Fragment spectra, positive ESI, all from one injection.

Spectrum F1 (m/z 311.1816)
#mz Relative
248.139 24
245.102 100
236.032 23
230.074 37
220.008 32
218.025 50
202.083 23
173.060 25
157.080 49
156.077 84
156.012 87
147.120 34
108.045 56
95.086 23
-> Fragments with one fitting formula: 95.086 C7H11+. Eluted at 3.4 min.

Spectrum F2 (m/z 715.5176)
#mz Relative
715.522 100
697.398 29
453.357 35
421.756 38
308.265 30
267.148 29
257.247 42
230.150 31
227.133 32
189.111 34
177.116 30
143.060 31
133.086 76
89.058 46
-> Tentative composition C36H75O13+. A better scan would help confirm this. Eluted at 6.6 min.

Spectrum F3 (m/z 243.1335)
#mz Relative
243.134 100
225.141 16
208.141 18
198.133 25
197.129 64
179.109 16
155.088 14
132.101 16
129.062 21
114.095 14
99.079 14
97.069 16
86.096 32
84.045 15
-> Tentative composition C11H19N2O4+. Eluted at 2.2 min.

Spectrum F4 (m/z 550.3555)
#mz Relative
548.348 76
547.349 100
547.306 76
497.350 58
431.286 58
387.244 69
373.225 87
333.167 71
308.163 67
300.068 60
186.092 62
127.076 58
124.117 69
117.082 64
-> Tentative composition C27H52NO10+. Another ion of the same compound would help confirm this. Eluted at 4.9 min.

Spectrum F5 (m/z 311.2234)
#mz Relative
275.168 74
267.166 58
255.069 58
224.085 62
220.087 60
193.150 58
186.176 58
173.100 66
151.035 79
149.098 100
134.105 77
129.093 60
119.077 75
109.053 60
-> Tentative composition C18H31O4+. A better scan would help confirm this. Much of the strong signal is not assigned to this ion. Eluted at 3.4 min.

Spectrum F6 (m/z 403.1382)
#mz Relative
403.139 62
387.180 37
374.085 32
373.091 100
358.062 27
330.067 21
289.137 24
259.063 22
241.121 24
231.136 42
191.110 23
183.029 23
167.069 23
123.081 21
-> C21H23O8+; most likely C21H22O8 as [M+H]+. No structure assigned. Much of the strong signal is not assigned to this ion. Eluted at 4.7 min.

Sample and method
Species: Homo sapiens
Mass spectrometer: maXis
Study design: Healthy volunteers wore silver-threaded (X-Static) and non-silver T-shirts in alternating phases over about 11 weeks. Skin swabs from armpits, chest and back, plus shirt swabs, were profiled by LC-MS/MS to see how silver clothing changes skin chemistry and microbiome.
Sample metadata: material: skin swab, lower back; method: reverse phase C18, positive ESI, Maxis Impact II; clinical group: healthy; time: Week 9
Data set: Lululemon clothes study
Keywords: clothes, beauty
